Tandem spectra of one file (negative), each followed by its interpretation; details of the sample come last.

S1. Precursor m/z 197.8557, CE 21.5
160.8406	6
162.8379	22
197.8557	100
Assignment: Likely inorganic or metal-containing ion. A better scan would help confirm this. Confidence 0.78. The spectrum may be mixed. RT 7 s.

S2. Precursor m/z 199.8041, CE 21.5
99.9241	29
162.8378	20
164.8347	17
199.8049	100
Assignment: Likely inorganic or metal-containing ion. Confidence 0.80. The spectrum may be mixed. RT 7 s.

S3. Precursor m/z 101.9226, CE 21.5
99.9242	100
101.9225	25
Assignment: Likely inorganic or metal-containing ion. A better scan would help confirm this. Confidence 0.78. The spectrum may be mixed. RT 7 s.

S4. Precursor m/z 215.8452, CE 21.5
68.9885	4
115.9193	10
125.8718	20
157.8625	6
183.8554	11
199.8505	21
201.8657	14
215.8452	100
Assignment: Likely inorganic or metal-containing ion. Confidence 0.80. RT 7 s.

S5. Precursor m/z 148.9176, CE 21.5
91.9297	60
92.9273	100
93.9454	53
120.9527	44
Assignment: Likely inorganic or metal-containing ion. Confidence 0.80. RT 7 s.

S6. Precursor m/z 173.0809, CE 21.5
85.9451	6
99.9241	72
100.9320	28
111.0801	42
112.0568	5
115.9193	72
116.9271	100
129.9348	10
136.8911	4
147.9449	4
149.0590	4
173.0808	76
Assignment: Likely inorganic or metal-containing ion. Confidence 0.80. RT 8 s.

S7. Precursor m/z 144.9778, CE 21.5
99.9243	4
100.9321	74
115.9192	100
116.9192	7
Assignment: Likely inorganic or metal-containing ion. Confidence 0.80. The spectrum may be mixed. RT 8 s.

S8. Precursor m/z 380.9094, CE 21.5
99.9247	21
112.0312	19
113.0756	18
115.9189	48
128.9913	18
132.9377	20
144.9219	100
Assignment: Likely inorganic or metal-containing ion. Confidence 0.65. RT 10 s.

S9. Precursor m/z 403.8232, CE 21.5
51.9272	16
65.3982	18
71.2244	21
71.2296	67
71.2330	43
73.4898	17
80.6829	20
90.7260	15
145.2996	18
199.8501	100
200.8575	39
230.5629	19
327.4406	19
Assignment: Likely inorganic or metal-containing ion. A better scan would help confirm this. Confidence 0.78. RT 10 s.

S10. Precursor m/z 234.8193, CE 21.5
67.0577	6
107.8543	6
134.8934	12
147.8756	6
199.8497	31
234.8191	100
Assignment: Likely inorganic or metal-containing ion. Confidence 0.65. RT 11 s.

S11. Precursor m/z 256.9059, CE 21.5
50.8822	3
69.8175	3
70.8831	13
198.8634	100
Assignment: Likely inorganic or metal-containing ion. Confidence 0.80. RT 11 s.

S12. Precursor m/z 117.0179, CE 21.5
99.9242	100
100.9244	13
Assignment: Likely inorganic or metal-containing ion. A better scan would help confirm this. Confidence 0.78. The spectrum may be mixed. RT 11 s.

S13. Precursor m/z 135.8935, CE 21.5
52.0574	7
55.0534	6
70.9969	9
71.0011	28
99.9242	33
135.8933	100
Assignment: Likely inorganic or metal-containing ion. A better scan would help confirm this. Confidence 0.78. RT 11 s.

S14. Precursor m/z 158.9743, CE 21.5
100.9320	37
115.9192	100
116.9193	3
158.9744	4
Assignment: Likely inorganic or metal-containing ion. Confidence 0.80. RT 12 s.

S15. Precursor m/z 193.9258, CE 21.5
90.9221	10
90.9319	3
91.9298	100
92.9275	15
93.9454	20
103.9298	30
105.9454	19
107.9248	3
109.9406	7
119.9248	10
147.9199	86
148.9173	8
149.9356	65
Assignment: Likely inorganic or metal-containing ion. Confidence 0.80. RT 12 s.

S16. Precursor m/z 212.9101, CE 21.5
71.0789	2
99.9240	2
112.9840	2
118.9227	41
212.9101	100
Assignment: Likely inorganic or metal-containing ion. Confidence 0.80. RT 12 s.

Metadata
Organism: Solanum lycopersicum
MS platform: Thermo Q Exactive Plus Orbitrap
Preparation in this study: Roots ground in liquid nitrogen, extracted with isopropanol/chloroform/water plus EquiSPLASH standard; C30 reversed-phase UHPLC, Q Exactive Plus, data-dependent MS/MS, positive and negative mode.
Strain: Moneymaker
Extract: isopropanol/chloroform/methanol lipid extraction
Method: C30 reversed phase, negative mode
Treatment: hypoxia (48 h waterlogging)
Material: roots
Title: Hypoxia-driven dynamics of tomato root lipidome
